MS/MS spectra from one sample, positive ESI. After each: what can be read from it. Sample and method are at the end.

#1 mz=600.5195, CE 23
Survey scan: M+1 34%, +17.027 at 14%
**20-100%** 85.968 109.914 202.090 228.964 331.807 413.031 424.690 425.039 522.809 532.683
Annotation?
Likely inorganic or metal-containing ion. Estimated probability 0.65. tR 10.0 min.

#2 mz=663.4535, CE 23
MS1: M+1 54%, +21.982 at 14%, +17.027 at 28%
**20-100%** 495.265 [C30H40O4P+ (loss of C12H24)] 551.328 [C34H48O4P+ (loss of C8H16)] 607.391 [C38H56O4P+ (loss of C4H8)] 663.452 [C42H64O4P+ precursor]
**0-20%** 202.077 380.352 381.355
What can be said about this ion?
Likely Tris(2,4-di-tert-butylphenyl)phosphate, CC(C)(C)c1ccc(OP(=O)(Oc2ccc(C(C)(C)C)cc2C(C)(C)C)Oc2ccc(C(C)(C)C)cc2C(C)(C)C)c(C(C)(C)C)c1 (C42H63O4P, [M+H]+). Likely class: Organic phosphoric acids and derivatives. Estimated probability 0.78. tR 10.0 min.
Candidates for C42H63O4P [M+H]+, with the chance of each: Tris(2,4-di-tert-butylphenyl)phosphate, CC(C)(C)c1ccc(OP(=O)(Oc2ccc(C(C)(C)C)cc2C(C)(C)C)Oc2ccc(C(C)(C)C)cc2C(C)(C)C)c(C(C)(C)C)c1, p=78% | other, p=22%

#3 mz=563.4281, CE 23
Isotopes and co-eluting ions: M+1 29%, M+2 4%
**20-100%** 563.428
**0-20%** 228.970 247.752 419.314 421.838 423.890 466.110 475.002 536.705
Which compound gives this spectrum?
Best ion formula, uncertain: C32H60NaO6+. This ion alone may not settle the call. tR 10.0 min.

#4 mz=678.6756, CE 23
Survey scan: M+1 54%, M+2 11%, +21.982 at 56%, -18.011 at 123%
**20-100%** 80.948 120.989 151.056 239.155 264.269 [C18H34N+] 278.283 [C19H36N+] 297.065 455.143 534.895 660.666 [C44H86NO2+ (loss of H2O)]
**0-20%** 151.853
Identity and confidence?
Probably Cer 44:1;O2, C44H87NO3, as [M+H]+. Estimated probability 0.74. tR 9.7 min.

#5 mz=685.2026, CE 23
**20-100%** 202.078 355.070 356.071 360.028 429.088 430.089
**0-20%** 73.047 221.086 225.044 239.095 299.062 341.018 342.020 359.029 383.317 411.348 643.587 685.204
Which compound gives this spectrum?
Likely siloxane background ion. Estimated probability 0.95. The spectrum may be mixed. tR 9.9 min.

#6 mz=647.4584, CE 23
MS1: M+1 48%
**20-100%** 647.458 [C42H64O3P+ precursor]
**0-20%** 202.078 [C16H10+•] 441.291
What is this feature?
Tentatively Irgafos 168, CC(C)(C)c1ccc(OP(Oc2ccc(C(C)(C)C)cc2C(C)(C)C)Oc2ccc(C(C)(C)C)cc2C(C)(C)C)c(C(C)(C)C)c1 (C42H63O3P, [M+H]+). Likely class: Benzene and substituted derivatives. A better scan would help confirm this. Estimated probability 0.63. tR 9.9 min.
Candidates for C42H63O3P [M+H]+, with the chance of each: Irgafos 168, CC(C)(C)c1ccc(OP(Oc2ccc(C(C)(C)C)cc2C(C)(C)C)Oc2ccc(C(C)(C)C)cc2C(C)(C)C)c(C(C)(C)C)c1, p=63% | other, p=37%

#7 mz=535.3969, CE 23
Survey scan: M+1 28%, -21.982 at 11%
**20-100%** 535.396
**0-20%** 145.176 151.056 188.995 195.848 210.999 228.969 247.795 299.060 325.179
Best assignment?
Best ion formula, uncertain: C30H56NaO6+. A better scan would help confirm this. tR 9.9 min.

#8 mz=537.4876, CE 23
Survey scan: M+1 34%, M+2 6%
**20-100%** 537.487 [C34H65O4+ precursor]
**0-20%** 57.070 [C4H9+] 71.086 [C5H11+] 81.070 [C6H9+] 83.086 [C6H11+] 85.101 [C6H13+] 93.909 95.086 [C7H11+] 109.101 [C8H13+] 133.153 137.132 [C10H17+] 155.143 [C10H19O+] 208.856 267.268 [C18H35O+] 281.295 282.279 297.299 299.306
What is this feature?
Best ion formula, uncertain: C34H65O4+. tR 9.9 min.

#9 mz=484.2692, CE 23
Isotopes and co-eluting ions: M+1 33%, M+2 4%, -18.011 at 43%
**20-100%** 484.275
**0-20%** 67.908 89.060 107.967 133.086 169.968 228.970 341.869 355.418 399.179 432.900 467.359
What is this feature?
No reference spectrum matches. No formula scored well. tR 9.9 min.

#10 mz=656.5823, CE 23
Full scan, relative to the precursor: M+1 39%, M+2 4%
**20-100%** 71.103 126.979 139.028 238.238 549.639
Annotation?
Best ion formula, uncertain: C39H78NO6+. A better scan would help confirm this. Much of the strong signal is not assigned to this ion. tR 9.8 min.

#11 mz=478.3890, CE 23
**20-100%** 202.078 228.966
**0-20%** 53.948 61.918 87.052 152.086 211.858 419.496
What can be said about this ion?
Best ion formula, uncertain: C29H52NO4+. A better scan would help confirm this. The spectrum may be mixed. tR 10.0 min.

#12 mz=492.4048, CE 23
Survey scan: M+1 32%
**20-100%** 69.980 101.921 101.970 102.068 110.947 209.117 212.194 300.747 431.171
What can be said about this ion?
Best ion formula, uncertain: C30H54NO4+. A better scan would help confirm this. Much of the strong signal is not assigned to this ion. tR 9.7 min.

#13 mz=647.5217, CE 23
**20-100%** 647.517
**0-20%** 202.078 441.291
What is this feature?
The ion is C38H72NaO6+. This ion alone may not settle the call. The spectrum may be mixed. tR 9.9 min.

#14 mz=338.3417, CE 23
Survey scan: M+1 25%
**20-100%** 338.342 [C22H44NO+ precursor]
**0-20%** 81.070 [C6H9+] 93.045 97.101 [C7H13+] 133.041 142.063 151.148 [C11H19+ (loss of C11H25NO)] 156.138 [C9H18NO+ (loss of C13H26)] 164.923 198.185 [C12H24NO+ (loss of C10H20)] 205.018 228.967 247.272 303.305 [C22H39+ (loss of H2O + NH3)] 321.315 [C22H41O+ (loss of NH3)]
Which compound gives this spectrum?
C22H44NO+; most likely C22H43NO as [M+H]+. No structure assigned. Estimated probability 0.80. tR 9.7 min.

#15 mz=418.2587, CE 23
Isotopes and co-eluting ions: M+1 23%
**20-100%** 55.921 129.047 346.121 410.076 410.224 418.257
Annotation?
Best ion formula, uncertain: C24H36NO5+. A better scan would help confirm this. Much of the strong signal is not assigned to this ion. tR 9.9 min.

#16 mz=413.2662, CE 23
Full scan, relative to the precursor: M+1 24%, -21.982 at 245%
**20-100%** 413.266 [C24H38NaO4+ precursor]
**0-20%** 86.984 [C4NaO+] 189.016 [C8H6NaO4+] 223.222 301.141 [C16H22NaO4+ (loss of C8H16)]
Which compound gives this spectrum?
Tentatively Diisooctyl phthalate, CC(C)CCCCCOC(=O)c1ccccc1C(=O)OCCCCCC(C)C or a related isomer (C24H38O4, [M+Na]+). Likely class: Benzene and substituted derivatives. Estimated probability 0.52. tR 9.9 min.
Candidates for C24H38O4 [M+Na]+, with the chance of each: Dioctyl Phthalate, CCCCCCCCOC(=O)c1ccccc1C(=O)OCCCCCCCC, p=30% | Diisooctyl phthalate, CC(C)CCCCCOC(=O)c1ccccc1C(=O)OCCCCCC(C)C, p=18% | CCCCCCC(C)OC(=O)c1ccccc1C(=O)OC(C)CCCCCC, p=5% | other, p=47%

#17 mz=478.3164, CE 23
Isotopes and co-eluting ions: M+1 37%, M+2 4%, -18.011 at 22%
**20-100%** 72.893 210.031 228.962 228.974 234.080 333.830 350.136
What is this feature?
Best ion formula, uncertain: C27H44NO6+. A better scan would help confirm this. Much of the strong signal is not assigned to this ion. tR 9.9 min.

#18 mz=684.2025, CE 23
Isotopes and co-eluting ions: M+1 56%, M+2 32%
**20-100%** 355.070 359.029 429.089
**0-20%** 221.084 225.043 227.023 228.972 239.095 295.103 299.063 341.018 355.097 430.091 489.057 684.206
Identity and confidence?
Likely siloxane background ion. Estimated probability 0.95. tR 9.8 min.

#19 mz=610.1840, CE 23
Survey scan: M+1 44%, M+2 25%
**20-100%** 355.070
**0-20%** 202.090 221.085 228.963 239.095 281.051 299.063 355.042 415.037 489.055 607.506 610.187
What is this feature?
Likely siloxane background ion. Estimated probability 0.95. tR 9.9 min.

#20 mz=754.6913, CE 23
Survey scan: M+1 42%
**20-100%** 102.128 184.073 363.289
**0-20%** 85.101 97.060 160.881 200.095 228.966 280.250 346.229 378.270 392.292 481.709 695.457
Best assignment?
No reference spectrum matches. No formula scored well. tR 9.7 min.

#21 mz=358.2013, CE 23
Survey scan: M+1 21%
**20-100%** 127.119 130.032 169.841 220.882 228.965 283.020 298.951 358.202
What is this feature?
The ion is C21H28NO4+. A better scan would help confirm this. tR 10.0 min.

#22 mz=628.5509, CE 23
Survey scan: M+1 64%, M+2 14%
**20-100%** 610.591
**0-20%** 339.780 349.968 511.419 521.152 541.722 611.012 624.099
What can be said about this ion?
Likely inorganic or metal-containing ion. Estimated probability 0.65. tR 9.8 min.

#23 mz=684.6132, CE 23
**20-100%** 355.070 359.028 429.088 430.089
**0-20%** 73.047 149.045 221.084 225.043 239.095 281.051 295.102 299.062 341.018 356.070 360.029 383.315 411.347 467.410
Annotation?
Likely siloxane background ion. Estimated probability 0.95. The spectrum may be mixed. tR 9.9 min.

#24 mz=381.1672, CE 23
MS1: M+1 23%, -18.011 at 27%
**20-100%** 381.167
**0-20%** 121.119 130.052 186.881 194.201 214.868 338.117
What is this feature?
Best ion formula, uncertain: C21H26NaO5+. This ion alone may not settle the call. tR 9.8 min.

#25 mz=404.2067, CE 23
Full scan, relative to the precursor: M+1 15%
**20-100%** 87.937 129.864 202.077 [C16H10+•]
**0-20%** 150.990
Identity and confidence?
Best ion formula, uncertain: C22H30NO6+. A better scan would help confirm this. Estimated probability 0.73. tR 9.9 min.

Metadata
Source: Homo sapiens
Instrument: Thermo Orbitrap Exploris 240
Study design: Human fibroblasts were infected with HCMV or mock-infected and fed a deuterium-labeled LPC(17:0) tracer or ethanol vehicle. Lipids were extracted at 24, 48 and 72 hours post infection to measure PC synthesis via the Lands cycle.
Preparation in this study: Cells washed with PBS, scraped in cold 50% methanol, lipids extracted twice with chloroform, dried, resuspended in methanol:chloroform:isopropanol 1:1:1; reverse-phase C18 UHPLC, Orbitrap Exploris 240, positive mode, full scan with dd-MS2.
Run details: treatment: HCMV infection (TB40/E-GFP); time: 72 hours post infection; material: cultured fibroblast cells; strain: HFF-hTERT fibroblasts
Data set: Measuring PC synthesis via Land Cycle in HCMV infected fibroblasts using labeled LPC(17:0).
